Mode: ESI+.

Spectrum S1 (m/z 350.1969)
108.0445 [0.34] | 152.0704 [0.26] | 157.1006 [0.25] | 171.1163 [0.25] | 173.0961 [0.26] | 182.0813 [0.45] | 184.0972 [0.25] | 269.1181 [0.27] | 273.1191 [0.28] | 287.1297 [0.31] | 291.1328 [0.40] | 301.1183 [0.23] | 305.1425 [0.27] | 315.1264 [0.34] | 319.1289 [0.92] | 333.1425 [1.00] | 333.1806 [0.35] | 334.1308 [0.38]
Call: Best ion formula, uncertain: C19H28NO5+. A better scan would help confirm this. (p = 0.80). It comes off at 223 s.
Assigned peaks: 108.0445 = C6H6NO+; 152.0704 = C8H10NO2+; 157.1006 = C12H13+; 171.1163 = C13H15+; 173.0961 = C12H13O+; 182.0813 = C9H12NO3+; 184.0972 = C9H14NO3+; 269.1181 = C17H17O3+

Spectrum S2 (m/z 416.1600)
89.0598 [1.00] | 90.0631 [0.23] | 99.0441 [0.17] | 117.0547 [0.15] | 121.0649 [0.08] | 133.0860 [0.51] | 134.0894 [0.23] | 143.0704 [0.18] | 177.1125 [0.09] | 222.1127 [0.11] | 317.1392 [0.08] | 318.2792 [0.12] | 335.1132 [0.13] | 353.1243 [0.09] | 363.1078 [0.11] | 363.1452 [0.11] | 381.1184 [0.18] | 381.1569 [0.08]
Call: Small ions: 143.0704 C7H11O3+, 133.0860 C6H13O3+, 121.0649 C8H9O+, 117.0547 C5H9O3+, 99.0441 C5H7O2+, 89.0598 C4H9O2+. Possible markers: 133.0860 (polyethylene glycol unit), 89.0598 (polyethylene glycol unit). No confident formula. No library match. It comes off at 229 s.

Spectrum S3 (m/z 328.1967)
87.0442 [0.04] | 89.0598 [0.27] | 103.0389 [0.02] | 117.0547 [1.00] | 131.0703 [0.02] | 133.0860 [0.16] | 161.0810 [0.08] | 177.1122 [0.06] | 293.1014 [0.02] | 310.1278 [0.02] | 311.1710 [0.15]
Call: Tentatively COC(=O)COCCOCCOCCOCCOCCO or a related isomer (C13H26O8, [M+NH4]+). (p = 0.52). It comes off at 227 s.
Assigned peaks: 87.0442 = C4H7O2+; 89.0598 = C4H9O2+; 117.0547 = C5H9O3+; 133.0860 = C6H13O3+; 161.0810 = C7H13O4+; 177.1122 = C8H17O4+; 311.1710 = C13H27O8+
Ranked candidates for C13H26O8 [M+NH4]+: COC(=O)COCCOCCOCCOCCOCCO (0.24); none of these (0.76)

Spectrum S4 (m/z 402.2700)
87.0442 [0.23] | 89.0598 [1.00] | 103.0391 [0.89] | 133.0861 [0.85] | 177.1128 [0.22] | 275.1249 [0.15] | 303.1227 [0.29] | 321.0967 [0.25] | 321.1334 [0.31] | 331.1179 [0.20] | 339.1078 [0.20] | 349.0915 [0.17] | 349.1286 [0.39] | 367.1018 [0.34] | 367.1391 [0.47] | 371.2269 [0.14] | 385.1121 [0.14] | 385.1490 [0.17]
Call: Best ion formula, uncertain: C17H40NO9+. A better scan would help confirm this. It comes off at 216 s.

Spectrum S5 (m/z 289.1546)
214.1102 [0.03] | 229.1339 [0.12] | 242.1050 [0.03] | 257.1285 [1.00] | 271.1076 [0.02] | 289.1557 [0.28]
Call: Tentatively COC(=O)c1ccc(C)cc1C1=NC(C)(C(C)C)C(=O)N1 (C16H20N2O3, [M+H]+). (p = 0.62). It comes off at 221 s.
Assigned peaks: 229.1339 = C14H17N2O+; 257.1285 = C15H17N2O2+; 289.1557 = precursor
Ranked candidates for C16H20N2O3 [M+H]+: COC(=O)c1ccc(C)cc1C1=NC(C)(C(C)C)C(=O)N1 (0.62); Imazamethabenz methyl (meta), COC(=O)c1cc(C)ccc1C1=NC(C)(C(C)C)C(=O)N1 (0.16); Rollipyrrole, C=CC1=C(C)C(=O)NC1(C=C1NC(=O)C(CC)=C1C)OC (0.06); CCC1=C(C)C(=O)NC1=Cc1[nH]c(C)c(C(=O)OC)c1C (0.04); none of these (0.12)

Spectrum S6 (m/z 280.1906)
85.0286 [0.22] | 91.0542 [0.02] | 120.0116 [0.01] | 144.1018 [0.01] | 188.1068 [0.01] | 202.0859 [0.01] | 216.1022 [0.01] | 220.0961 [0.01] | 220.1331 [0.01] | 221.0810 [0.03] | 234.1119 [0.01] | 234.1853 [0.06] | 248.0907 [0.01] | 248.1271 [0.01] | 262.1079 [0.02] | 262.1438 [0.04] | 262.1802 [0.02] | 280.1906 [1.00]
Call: Best ion formula, uncertain: C16H26NO3+. (p = 0.55). It comes off at 222 s.
Assigned peaks: 85.0286 = C4H5O2+; 91.0542 = C7H7+; 144.1018 = C7H14NO2+; 234.1853 = C15H24NO+; 262.1802 = C16H24NO2+; 280.1906 = precursor

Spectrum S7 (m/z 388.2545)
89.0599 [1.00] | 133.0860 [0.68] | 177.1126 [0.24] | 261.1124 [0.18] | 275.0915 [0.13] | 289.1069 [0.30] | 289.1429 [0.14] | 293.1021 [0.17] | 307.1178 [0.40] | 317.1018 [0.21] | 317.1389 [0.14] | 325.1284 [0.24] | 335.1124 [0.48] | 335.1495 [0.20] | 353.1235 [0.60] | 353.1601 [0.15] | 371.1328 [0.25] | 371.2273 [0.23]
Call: Mass differences fit NH3 to 371.2273. Small ions: 133.0860 C6H13O3+, 89.0599 C4H9O2+. Possible markers: 133.0860 (polyethylene glycol unit), 89.0599 (polyethylene glycol unit). No confident formula. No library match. It comes off at 220 s.

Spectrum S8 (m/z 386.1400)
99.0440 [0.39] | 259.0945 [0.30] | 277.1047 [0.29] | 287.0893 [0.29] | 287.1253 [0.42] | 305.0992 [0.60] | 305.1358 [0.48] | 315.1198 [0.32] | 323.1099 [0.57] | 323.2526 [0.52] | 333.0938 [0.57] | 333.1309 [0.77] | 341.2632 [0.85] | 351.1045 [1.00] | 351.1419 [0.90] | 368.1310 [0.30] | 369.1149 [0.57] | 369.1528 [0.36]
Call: Likely metal adduct ion. (p = 0.72). It comes off at 222 s.

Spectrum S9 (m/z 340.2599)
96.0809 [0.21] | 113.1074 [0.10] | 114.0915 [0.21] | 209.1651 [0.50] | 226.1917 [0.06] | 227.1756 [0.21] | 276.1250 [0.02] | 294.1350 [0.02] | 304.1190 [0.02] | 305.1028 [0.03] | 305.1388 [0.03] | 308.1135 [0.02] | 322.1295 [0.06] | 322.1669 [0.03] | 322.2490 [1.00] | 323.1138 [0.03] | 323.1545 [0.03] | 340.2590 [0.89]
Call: Tentatively O=C1CCCCCNC(=O)CCCCCNC(=O)CCCCCN1 (C18H33N3O3, [M+H]+). (p = 0.69). It comes off at 224 s.
Assigned peaks: 96.0809 = C6H10N+; 113.1074 = C6H13N2+; 114.0915 = C6H12NO+; 209.1651 = C12H21N2O+; 226.1917 = C12H24N3O+; 227.1756 = C12H23N2O2+; 322.2490 = C18H32N3O2+; 340.2590 = precursor
Ranked candidates: O=C1CCCCCNC(=O)CCCCCNC(=O)CCCCCN1 as [M+H]+ (0.69); 6-[6-(6-aminohexanoylamino)hexanoylamino]hexanoic acid, NCCCCCC(=O)NCCCCCC(=O)NCCCCCC(=O)O as [M+H-H2O]+ (0.03); none of these (0.28)

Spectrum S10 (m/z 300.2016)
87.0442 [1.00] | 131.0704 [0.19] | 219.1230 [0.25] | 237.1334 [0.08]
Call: Tentatively Hexaethylene glycol, OCCOCCOCCOCCOCCOCCO (C12H26O7, [M+NH4]+). (p = 0.61). It comes off at 220 s.
Assigned peaks: 87.0442 = C4H7O2+; 131.0704 = C6H11O3+; 219.1230 = C10H19O5+; 237.1334 = C10H21O6+
Ranked candidates for C12H26O7 [M+NH4]+: Hexaethylene glycol, OCCOCCOCCOCCOCCOCCO (0.61); none of these (0.39)

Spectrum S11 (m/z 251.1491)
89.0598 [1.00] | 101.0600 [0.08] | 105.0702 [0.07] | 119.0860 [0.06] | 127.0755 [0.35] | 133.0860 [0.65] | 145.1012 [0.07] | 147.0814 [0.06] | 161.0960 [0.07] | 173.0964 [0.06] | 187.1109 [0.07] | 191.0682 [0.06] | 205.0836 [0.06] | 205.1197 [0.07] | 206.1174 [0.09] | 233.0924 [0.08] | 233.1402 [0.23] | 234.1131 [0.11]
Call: Ranked ion formulas (unconfirmed): C11H23O6+ 0.95. The first would be C11H22O6 as [M+H]+. If C11H23O6+: fragments: 161.0960 C11H13O+, 147.0814 C10H11O+, 133.0860 C6H13O3+, 127.0755 C7H11O2+, 119.0860 C9H11+, 105.0702 C8H9+, 101.0600 C5H9O2+, 89.0598 C4H9O2+. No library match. It comes off at 227 s.

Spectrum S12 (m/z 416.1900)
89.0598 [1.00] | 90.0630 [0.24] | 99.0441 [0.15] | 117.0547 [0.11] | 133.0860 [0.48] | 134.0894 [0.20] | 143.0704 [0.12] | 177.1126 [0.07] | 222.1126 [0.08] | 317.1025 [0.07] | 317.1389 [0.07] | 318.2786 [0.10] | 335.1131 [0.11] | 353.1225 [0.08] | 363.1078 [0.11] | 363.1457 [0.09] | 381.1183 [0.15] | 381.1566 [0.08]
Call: Small ions: 143.0704 C7H11O3+, 133.0860 C6H13O3+, 117.0547 C5H9O3+, 99.0441 C5H7O2+, 89.0598 C4H9O2+. Possible markers: 133.0860 (polyethylene glycol unit), 89.0598 (polyethylene glycol unit). No confident formula. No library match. It comes off at 229 s.

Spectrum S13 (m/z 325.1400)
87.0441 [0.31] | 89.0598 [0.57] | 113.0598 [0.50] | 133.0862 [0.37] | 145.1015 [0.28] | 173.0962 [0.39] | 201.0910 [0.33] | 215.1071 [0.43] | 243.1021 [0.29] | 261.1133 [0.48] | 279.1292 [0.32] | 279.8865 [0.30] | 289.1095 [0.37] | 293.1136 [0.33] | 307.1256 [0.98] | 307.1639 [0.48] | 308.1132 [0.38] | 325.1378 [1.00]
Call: Composition C15H21N2O6+; not identified further. (p = 1.00). It comes off at 226 s.
Assigned peaks: 87.0441 = C4H7O2+; 89.0598 = C4H9O2+; 113.0598 = C6H9O2+; 133.0862 = C6H13O3+; 145.1015 = C11H13+; 173.0962 = C12H13O+; 201.0910 = C13H13O2+; 215.1071 = C14H15O2+; 293.1136 = C14H17N2O5+; 308.1132 = C15H18NO6+; 325.1378 = precursor

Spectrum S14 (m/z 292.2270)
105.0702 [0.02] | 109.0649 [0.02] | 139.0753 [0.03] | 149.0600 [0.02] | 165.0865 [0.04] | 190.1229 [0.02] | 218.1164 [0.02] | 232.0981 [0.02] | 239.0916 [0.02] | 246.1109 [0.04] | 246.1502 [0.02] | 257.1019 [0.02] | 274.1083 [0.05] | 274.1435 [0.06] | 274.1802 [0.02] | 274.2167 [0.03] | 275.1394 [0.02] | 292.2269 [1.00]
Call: Best ion formula, uncertain: C18H30NO2+. A better scan would help confirm this. It comes off at 229 s.

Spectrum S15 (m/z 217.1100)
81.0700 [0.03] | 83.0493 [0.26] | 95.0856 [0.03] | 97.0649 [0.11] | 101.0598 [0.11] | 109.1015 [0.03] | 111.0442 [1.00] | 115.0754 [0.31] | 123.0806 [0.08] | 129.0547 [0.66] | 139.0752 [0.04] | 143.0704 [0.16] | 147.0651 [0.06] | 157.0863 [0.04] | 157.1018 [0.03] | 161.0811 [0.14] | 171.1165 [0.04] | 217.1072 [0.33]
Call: C10H17O5+; most likely C10H16O5 as [M+H]+. No structure assigned. (p = 0.72). It comes off at 230 s.
Assigned peaks: 83.0493 = C5H7O+; 97.0649 = C6H9O+; 101.0598 = C5H9O2+; 111.0442 = C6H7O2+; 115.0754 = C6H11O2+; 123.0806 = C8H11O+; 129.0547 = C6H9O3+; 139.0752 = C8H11O2+; 143.0704 = C7H11O3+; 147.0651 = C6H11O4+; 157.0863 = C8H13O3+; 161.0811 = C7H13O4+; 217.1072 = precursor

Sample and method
Source given for the study: environmental samples
Acquired on: Q Exactive
Study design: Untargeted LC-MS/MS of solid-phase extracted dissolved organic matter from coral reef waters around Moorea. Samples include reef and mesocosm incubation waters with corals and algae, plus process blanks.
Setting: coral reef, Moorea
Material: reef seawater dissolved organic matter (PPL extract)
Extract: solid-phase extraction (PPL)
Data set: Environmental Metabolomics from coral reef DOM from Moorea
